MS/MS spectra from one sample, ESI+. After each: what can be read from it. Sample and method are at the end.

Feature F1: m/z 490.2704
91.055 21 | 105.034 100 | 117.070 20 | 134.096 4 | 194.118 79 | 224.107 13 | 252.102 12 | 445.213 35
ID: Tentative composition C29H36N3O4+. Elutes at 17.4 min.
Peak formulas, by exact mass: 91.055 C7H7+; 105.034 C7H5O+; 117.070 C9H9+; 134.096 C9H12N+; 194.118 C11H16NO2+; 224.107 C15H14NO+; 252.102 C16H14NO2+; 445.213 C27H29N2O4+

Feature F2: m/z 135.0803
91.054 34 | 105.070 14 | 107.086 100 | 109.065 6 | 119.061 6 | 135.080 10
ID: C9H11O+; most likely C9H10O as [M+H]+. No structure assigned. Elutes at 17.4 min.
Chance of each structure for C9H10O [M+H]+: 0.15 3,4-Dimethylbenzaldehyde, Cc1ccc(C=O)cc1C; 0.07 2,4-Dimethylbenzaldehyde, Cc1ccc(C=O)c(C)c1; 0.04 3,5-Dimethylbenzaldehyde, Cc1cc(C)cc(C=O)c1; 0.74 something else
Peak formulas, by exact mass: 91.054 C7H7+; 105.070 C8H9+; 107.086 C8H11+; 109.065 C7H9O+; 135.080 precursor

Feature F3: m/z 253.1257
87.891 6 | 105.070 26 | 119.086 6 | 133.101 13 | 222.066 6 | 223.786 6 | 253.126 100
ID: C14H21O2S+; most likely C14H20O2S as [M+H]+. No structure assigned. This scan alone may not settle the call. Elutes at 17.8 min.
Peak formulas, by exact mass: 105.070 C8H9+; 119.086 C9H11+; 133.101 C10H13+; 253.126 precursor

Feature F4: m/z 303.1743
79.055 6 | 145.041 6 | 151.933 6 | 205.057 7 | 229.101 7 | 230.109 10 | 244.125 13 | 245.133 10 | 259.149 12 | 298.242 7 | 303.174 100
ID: Composition C22H23O+; not identified further. This scan alone may not settle the call. Elutes at 17.8 min.
Peak formulas, by exact mass: 79.055 C6H7+; 229.101 C18H13+; 230.109 C18H14+•; 244.125 C19H16+•; 245.133 C19H17+; 259.149 C20H19+; 303.174 precursor

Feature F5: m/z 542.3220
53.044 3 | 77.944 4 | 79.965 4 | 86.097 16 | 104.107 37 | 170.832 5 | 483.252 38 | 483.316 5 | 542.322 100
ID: Tentative composition C26H50NNaO7P+. This scan alone may not settle the call. Elutes at 17.8 min.
Peak formulas, by exact mass: 86.097 C5H12N+; 104.107 C5H14NO+; 542.322 precursor

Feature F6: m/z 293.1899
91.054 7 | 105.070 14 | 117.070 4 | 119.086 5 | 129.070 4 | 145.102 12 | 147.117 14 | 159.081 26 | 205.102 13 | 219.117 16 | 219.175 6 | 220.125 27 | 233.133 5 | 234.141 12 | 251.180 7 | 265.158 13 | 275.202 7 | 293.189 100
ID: Tentative composition C21H25O+. This spectrum alone may not be enough to confirm it. Elutes at 17.9 min.
Peak formulas, by exact mass: 91.054 C7H7+; 105.070 C8H9+; 117.070 C9H9+; 119.086 C9H11+; 129.070 C10H9+; 145.102 C11H13+; 147.117 C11H15+; 159.081 C11H11O+; 205.102 C16H13+; 219.117 C17H15+; 220.125 C17H16+•; 233.133 C18H17+; 234.141 C18H18+•; 251.180 C19H23+; 265.158 C19H21O+; 293.189 precursor

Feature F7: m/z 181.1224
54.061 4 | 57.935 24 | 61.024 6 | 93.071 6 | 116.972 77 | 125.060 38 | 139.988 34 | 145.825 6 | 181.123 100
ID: Composition C11H17O2+; not identified further. This scan alone may not settle the call. Elutes at 18.0 min.

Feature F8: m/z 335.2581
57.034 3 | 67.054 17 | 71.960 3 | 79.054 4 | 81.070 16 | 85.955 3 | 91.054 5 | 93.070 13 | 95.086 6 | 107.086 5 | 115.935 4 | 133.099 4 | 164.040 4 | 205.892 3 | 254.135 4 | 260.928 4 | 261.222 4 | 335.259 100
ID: A weak lead: MG 18:3, C21H36O4, [M+H-H2O]+. Elutes at 18.0 min.
Peak formulas, by exact mass: 57.034 C3H5O+; 67.054 C5H7+; 79.054 C6H7+; 81.070 C6H9+; 91.054 C7H7+; 93.070 C7H9+; 95.086 C7H11+; 107.086 C8H11+; 261.222 C18H29O+; 335.259 precursor

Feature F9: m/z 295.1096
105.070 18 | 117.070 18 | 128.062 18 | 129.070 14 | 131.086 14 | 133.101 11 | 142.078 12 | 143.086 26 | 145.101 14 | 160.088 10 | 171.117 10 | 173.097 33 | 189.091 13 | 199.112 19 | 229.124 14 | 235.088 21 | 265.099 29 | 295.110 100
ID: Tentative composition C16H20ClO3+. Elutes at 18.1 min.
Peak formulas, by exact mass: 105.070 C8H9+; 117.070 C9H9+; 128.062 C10H8+•; 129.070 C10H9+; 131.086 C10H11+; 133.101 C10H13+; 142.078 C11H10+•; 143.086 C11H11+; 145.101 C11H13+; 160.088 C11H12O+•; 171.117 C13H15+; 173.097 C12H13O+; 189.091 C12H13O2+; 199.112 C14H15O+; 235.088 C14H16ClO+; 265.099 C15H18ClO2+; 295.110 precursor

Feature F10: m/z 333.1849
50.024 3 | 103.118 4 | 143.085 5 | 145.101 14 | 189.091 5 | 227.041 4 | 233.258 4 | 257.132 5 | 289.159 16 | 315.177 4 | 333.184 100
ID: Tentative composition C23H25O2+. This scan alone may not settle the call. Elutes at 18.1 min.
Peak formulas, by exact mass: 143.085 C11H11+; 145.101 C11H13+; 189.091 C12H13O2+; 257.132 C20H17+; 289.159 C21H21O+; 333.184 precursor

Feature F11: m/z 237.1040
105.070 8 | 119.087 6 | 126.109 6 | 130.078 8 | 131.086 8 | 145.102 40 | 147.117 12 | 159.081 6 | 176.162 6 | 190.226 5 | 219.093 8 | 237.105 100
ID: Precursor loses H2O to 219.093. Small ions: 147.117 C11H15+, 145.102 C11H13+, 131.086 C10H11+, 105.070 C8H9+. Candidate ion formulas, none certain: C13H18O2P+ 0.29. Elutes at 18.1 min.

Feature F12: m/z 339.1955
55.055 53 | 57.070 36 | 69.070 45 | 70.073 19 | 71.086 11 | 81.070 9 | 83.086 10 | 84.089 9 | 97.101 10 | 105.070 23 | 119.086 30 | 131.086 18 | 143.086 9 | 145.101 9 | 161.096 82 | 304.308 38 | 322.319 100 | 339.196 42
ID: Composition C22H27O3+; not identified further. This ion alone may not settle the call. Elutes at 18.2 min.
Peak formulas, by exact mass: 55.055 C4H7+; 57.070 C4H9+; 69.070 C5H9+; 71.086 C5H11+; 81.070 C6H9+; 83.086 C6H11+; 97.101 C7H13+; 105.070 C8H9+; 119.086 C9H11+; 131.086 C10H11+; 143.086 C11H11+; 145.101 C11H13+; 161.096 C11H13O+; 339.196 precursor

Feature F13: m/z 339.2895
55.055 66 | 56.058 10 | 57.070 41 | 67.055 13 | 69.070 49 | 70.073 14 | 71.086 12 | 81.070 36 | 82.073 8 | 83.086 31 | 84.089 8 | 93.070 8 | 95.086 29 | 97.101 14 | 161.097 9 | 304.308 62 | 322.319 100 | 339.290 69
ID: Composition C21H39O3+; not identified further. Elutes at 18.3 min.
Peak formulas, by exact mass: 55.055 C4H7+; 57.070 C4H9+; 67.055 C5H7+; 69.070 C5H9+; 71.086 C5H11+; 81.070 C6H9+; 83.086 C6H11+; 93.070 C7H9+; 95.086 C7H11+; 97.101 C7H13+; 161.097 C11H13O+; 339.290 precursor

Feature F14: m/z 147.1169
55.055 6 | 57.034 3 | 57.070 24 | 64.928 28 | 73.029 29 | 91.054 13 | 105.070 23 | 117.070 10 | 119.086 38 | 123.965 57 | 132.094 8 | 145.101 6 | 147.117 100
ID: Composition C11H15+; not identified further. Elutes at 18.3 min.

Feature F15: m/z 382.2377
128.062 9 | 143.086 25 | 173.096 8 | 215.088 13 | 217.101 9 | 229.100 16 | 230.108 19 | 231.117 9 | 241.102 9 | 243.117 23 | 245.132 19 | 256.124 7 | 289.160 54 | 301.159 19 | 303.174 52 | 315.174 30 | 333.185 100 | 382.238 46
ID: Tentative composition C24H32NO3+. Elutes at 18.3 min.
Peak formulas, by exact mass: 143.086 C11H11+; 173.096 C12H13O+; 289.160 C21H21O+; 301.159 C22H21O+; 315.174 C23H23O+; 333.185 C23H25O2+; 382.238 precursor

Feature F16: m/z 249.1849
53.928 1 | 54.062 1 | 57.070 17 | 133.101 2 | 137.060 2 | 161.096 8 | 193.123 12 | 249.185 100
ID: [M+H]+ of C16H24O2; best candidate, uncertain: 3',5'-Bis(tert-butyl)-4'-hydroxyacetophenone, CC(=O)c1cc(C(C)(C)C)c(O)c(C(C)(C)C)c1. Elutes at 18.4 min.
Chance of each structure for C16H24O2 [M+H]+: 0.62 3',5'-Bis(tert-butyl)-4'-hydroxyacetophenone, CC(=O)c1cc(C(C)(C)C)c(O)c(C(C)(C)C)c1; 0.09 methyl 3,5-ditert-butylbenzoate, COC(=O)c1cc(C(C)(C)C)cc(C(C)(C)C)c1; 0.03 COC=C1C=CC(=O)C(C(C)(C)C)=C1C(C)(C)C; 0.26 something else
Peak formulas, by exact mass: 57.070 C4H9+; 133.101 C10H13+; 137.060 C8H9O2+; 161.096 C11H13O+; 193.123 C12H17O2+; 249.185 precursor

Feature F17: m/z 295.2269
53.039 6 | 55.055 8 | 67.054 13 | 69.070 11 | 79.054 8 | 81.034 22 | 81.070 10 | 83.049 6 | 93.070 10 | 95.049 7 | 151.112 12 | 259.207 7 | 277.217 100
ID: A weak lead: FA 18:3;O, C18H30O3, [M+H]+. Elutes at 18.4 min.
Peak formulas, by exact mass: 53.039 C4H5+; 55.055 C4H7+; 67.054 C5H7+; 69.070 C5H9+; 79.054 C6H7+; 81.034 C5H5O+; 81.070 C6H9+; 83.049 C5H7O+; 93.070 C7H9+; 95.049 C6H7O+; 151.112 C10H15O+; 259.207 C18H27O+; 277.217 C18H29O2+

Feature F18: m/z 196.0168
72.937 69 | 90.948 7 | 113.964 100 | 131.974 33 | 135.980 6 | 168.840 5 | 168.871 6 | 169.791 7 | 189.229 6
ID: Reads as inorganic or metal-containing ion. Elutes at 18.5 min.

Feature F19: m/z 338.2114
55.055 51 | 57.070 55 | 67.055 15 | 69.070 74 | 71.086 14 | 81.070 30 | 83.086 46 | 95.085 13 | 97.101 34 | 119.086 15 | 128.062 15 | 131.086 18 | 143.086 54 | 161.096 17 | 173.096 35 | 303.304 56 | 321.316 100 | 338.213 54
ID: Small ions: 161.096 C11H13O+, 143.086 C11H11+, 131.086 C10H11+, 119.086 C9H11+, 97.101 C7H13+, 95.085 C7H11+, 83.086 C6H11+, 81.070 C6H9+, 71.086 C5H11+, 69.070 C5H9+, 67.055 C5H7+, 57.070 C4H9+, 55.055 C4H7+. Elutes at 18.5 min.

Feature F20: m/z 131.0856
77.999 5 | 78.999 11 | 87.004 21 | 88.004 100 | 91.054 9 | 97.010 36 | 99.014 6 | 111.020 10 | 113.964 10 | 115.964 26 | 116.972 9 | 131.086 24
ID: Tentative composition C10H11+. Some main peaks are unassigned, so the spectrum may be mixed. Elutes at 18.5 min.

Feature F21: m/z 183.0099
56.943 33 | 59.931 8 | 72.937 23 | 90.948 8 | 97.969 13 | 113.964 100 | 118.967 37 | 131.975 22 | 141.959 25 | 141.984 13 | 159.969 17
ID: Reads as inorganic or metal-containing ion. Elutes at 18.5 min.

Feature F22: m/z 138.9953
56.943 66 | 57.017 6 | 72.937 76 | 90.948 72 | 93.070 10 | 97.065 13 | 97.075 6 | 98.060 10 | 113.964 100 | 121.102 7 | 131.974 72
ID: Reads as inorganic or metal-containing ion. Elutes at 18.6 min.

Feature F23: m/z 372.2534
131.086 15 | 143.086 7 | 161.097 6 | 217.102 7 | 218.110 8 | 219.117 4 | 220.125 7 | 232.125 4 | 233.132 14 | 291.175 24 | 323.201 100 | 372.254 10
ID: C23H34NO3+; most likely C23H30O3 as [M+NH4]+. No structure assigned. Elutes at 18.6 min.
Peak formulas, by exact mass: 131.086 C10H11+; 143.086 C11H11+; 161.097 C11H13O+; 291.175 C21H23O+; 323.201 C22H27O2+; 372.254 precursor

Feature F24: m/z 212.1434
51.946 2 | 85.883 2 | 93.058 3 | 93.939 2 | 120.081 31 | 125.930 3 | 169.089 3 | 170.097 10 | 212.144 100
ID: [M+H]+ of C15H17N; best candidate, uncertain: N-phenyl-4-propan-2-ylaniline, CC(C)c1ccc(Nc2ccccc2)cc1. Elutes at 18.6 min.
Chance of each structure for C15H17N [M+H]+: 0.66 N-phenyl-4-propan-2-ylaniline, CC(C)c1ccc(Nc2ccccc2)cc1; 0.34 something else
Peak formulas, by exact mass: 120.081 C8H10N+; 170.097 C12H12N+; 212.144 precursor

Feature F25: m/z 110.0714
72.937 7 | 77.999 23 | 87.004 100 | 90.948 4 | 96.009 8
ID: Tentative composition C5H8N3+. This scan alone may not settle the call. Some main peaks are unassigned, so the spectrum may be mixed. Elutes at 18.6 min.

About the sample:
Organism or sample type: Camellia sinensis
Instrument: Thermo Q-Exactive Focus
Sample: factory: Hunan Baishaxi Tea Factory Co. Ltd; material: dark tea leaves; treatment: Dark brick tea; time: 1 years storage
Data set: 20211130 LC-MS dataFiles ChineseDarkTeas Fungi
Tags: Chinese dark teas, fungi
